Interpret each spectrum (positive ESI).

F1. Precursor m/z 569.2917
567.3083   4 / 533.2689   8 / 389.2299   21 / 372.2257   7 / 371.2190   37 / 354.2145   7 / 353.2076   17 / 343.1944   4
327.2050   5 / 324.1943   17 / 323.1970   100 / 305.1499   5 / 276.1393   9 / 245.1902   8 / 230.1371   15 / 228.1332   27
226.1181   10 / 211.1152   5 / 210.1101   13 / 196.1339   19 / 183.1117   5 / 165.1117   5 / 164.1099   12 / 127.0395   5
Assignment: Losses from the precursor: C6H12O6 to 389.2299. Eluted at 163 s.

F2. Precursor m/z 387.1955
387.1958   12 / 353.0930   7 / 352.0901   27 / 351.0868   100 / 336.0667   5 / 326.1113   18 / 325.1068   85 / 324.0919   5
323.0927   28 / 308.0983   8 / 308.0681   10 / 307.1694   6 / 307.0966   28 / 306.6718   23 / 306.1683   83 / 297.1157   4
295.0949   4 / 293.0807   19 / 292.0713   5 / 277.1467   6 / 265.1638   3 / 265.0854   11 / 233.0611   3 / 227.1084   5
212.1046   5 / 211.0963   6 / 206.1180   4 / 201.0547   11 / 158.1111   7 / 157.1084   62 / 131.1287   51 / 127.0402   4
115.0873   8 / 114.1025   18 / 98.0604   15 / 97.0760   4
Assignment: Low-mass fragments fit 157.1084 C6H13N4O+, 131.1287 C5H15N4+, 114.1025 C5H12N3+. Eluted at 199 s.

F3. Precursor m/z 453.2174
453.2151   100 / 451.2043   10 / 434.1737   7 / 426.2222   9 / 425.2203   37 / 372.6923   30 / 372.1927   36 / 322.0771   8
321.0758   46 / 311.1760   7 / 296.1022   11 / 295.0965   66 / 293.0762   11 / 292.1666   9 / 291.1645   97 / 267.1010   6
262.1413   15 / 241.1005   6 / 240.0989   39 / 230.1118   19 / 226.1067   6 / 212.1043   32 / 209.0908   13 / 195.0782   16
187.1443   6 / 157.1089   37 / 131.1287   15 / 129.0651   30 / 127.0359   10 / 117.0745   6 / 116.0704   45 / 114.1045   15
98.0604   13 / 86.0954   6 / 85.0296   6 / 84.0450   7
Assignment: Losses from the precursor: C6H10O5 to 291.1645. Low-mass fragments fit 131.1287 C5H15N4+, 116.0704 C5H10NO2+, 98.0604 C5H8NO+. Eluted at 189 s.

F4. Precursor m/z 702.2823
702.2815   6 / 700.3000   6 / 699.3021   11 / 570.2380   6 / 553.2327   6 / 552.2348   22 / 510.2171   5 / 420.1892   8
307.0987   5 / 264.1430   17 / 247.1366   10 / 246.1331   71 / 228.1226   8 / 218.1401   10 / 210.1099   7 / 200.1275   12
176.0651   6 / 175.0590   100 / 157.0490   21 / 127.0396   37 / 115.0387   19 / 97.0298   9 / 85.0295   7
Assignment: Likely formula C28H47NO19 ([M+H]+, ion C28H48NO19+). Estimated probability 0.85. Eluted at 87 s.

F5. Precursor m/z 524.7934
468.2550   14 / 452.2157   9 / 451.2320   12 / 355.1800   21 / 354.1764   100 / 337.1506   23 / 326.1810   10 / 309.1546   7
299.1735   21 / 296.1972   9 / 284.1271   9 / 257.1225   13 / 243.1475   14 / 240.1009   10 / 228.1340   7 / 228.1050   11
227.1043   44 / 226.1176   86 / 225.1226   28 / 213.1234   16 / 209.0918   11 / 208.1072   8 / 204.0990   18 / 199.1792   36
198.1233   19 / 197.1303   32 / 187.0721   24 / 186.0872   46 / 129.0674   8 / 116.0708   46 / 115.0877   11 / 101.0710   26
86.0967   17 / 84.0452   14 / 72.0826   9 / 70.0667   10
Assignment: Low-mass fragments fit 116.0708 C5H10NO2+, 101.0710 C4H9N2O+, 86.0967 C5H12N+. Commonly read as 86.0967 (leucine or isoleucine immonium), though other structures fit. Eluted at 200 s.

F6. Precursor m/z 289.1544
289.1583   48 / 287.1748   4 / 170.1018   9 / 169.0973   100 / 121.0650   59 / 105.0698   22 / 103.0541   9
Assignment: Tentative formulas, best first: C16H21N2O3+ (score 0.79, explains 83%). The first would be C16H20N2O3 as [M+H]+. Low-mass fragments fit 169.0973 C8H13N2O2+, 121.0650 C8H9O+, 105.0698 C8H9+. Eluted at 150 s.

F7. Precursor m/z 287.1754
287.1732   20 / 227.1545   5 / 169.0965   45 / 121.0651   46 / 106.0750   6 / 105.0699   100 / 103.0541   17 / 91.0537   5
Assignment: Likely formula C17H22N2O2 ([M+H]+, ion C17H23N2O2+). Estimated probability 0.88. Eluted at 143 s.

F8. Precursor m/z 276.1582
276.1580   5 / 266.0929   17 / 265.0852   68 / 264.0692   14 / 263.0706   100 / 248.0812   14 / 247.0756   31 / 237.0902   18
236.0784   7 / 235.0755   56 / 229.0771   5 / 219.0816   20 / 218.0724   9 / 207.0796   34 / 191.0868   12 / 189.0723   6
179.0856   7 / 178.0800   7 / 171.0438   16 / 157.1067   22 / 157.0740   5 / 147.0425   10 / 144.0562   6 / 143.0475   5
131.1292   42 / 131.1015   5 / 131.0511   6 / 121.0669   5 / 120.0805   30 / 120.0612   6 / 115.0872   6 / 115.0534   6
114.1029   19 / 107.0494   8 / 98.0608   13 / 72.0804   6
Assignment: Low-mass fragments fit 131.1292 C5H15N4+, 120.0805 C8H10N+, 114.1029 C5H12N3+. Commonly read as 120.0805 (phenylalanine immonium), though other structures fit. Eluted at 203 s.

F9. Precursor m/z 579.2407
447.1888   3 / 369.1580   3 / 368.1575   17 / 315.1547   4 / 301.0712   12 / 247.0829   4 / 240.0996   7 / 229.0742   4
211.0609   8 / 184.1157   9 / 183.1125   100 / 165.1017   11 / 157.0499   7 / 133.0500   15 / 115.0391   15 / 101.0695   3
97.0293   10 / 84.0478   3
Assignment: Low-mass fragments fit 157.0499 C7H9O4+, 115.0391 C5H7O3+. Eluted at 173 s.

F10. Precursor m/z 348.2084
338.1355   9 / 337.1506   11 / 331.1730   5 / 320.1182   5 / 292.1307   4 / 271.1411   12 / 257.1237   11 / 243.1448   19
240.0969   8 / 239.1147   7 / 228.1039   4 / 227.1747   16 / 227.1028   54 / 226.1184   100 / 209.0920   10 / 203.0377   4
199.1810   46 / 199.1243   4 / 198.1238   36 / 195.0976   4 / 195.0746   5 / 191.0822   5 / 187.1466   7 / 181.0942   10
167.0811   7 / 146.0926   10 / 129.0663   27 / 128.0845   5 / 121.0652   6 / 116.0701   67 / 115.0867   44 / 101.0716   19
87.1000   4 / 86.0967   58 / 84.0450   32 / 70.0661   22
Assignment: Low-mass fragments fit 116.0701 C5H10NO2+, 115.0867 C5H11N2O+, 86.0967 C5H12N+. Commonly read as 86.0967 (leucine or isoleucine immonium), though other structures fit. Eluted at 197 s.

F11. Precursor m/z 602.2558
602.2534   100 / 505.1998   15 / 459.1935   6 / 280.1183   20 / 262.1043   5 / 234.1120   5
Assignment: Tentative formulas, best first: C33H41NNaO6S+ (score 0.09, explains 100%). Eluted at 76 s.

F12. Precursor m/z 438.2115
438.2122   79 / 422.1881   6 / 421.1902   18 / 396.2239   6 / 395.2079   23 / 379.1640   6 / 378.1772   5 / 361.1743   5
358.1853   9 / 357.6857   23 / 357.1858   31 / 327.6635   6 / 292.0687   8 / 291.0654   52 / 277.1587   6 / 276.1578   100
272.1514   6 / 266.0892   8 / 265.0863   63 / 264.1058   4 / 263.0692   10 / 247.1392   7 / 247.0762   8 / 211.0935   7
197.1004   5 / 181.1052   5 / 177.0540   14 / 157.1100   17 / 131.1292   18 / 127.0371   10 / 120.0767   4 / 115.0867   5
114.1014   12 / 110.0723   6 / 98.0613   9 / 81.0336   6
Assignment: Losses from the precursor: C6H10O5 to 276.1578. Low-mass fragments fit 131.1292 C5H15N4+, 81.0336 C5H5O+. Eluted at 189 s.

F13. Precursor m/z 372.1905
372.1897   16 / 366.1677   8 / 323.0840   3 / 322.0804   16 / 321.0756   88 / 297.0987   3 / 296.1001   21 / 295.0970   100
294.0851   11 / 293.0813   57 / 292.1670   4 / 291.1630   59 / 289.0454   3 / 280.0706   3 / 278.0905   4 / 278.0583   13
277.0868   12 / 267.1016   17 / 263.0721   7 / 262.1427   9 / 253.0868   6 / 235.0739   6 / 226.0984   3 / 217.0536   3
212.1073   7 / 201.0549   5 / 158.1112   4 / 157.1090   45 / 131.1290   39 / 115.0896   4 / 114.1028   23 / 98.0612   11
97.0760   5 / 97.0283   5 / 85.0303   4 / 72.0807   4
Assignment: Tentative composition C18H27N3NaO4+. Another ion of the same compound would help confirm this. Some main peaks are unassigned, so the spectrum may be mixed. Eluted at 194 s.

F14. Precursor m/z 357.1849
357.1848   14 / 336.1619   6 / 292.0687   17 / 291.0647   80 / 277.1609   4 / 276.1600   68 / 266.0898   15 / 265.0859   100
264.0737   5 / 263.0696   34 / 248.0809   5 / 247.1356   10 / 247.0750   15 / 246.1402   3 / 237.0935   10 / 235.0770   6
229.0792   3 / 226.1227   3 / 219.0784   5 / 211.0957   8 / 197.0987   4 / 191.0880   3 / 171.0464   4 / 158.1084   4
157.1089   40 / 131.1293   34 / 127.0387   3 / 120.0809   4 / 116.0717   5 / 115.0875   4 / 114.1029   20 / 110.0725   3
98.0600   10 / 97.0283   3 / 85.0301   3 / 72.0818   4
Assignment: Low-mass fragments fit 131.1293 C5H15N4+, 114.1029 C5H12N3+, 98.0600 C5H8NO+. Eluted at 194 s.

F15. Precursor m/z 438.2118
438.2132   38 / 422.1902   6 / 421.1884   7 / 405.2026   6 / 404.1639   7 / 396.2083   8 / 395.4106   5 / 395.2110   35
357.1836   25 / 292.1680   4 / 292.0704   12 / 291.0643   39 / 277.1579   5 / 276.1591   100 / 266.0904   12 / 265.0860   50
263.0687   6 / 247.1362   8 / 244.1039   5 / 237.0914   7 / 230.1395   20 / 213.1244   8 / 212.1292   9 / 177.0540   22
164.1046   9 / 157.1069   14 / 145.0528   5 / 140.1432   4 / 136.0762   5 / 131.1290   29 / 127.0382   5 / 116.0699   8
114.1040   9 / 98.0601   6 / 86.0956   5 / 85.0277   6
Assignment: Losses from the precursor: C6H10O5 to 276.1591. Low-mass fragments fit 131.1290 C5H15N4+, 98.0601 C5H8NO+. Eluted at 196 s.

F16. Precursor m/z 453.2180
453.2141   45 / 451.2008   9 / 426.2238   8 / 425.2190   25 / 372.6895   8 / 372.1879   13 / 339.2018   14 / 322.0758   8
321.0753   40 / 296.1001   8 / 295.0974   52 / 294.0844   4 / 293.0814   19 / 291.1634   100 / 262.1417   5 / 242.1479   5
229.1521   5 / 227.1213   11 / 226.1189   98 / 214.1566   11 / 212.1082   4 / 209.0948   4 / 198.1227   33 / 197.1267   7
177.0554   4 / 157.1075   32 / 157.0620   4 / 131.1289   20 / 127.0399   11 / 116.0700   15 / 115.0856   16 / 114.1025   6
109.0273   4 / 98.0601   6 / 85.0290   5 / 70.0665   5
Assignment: Low-mass fragments fit 131.1289 C5H15N4+, 114.1025 C5H12N3+, 98.0601 C5H8NO+. Eluted at 193 s.

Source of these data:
Source given for the study: food metagenome
Instrument: maXis
Material: Grain_mixture_only_brewing
Extract: ethanol-water (19:1)
Food category: food_source_plant
Setting: solid material, frozen
Method: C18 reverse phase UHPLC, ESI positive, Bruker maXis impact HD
Study: GFOP - Food - Beverage - Data set 1
MassIVE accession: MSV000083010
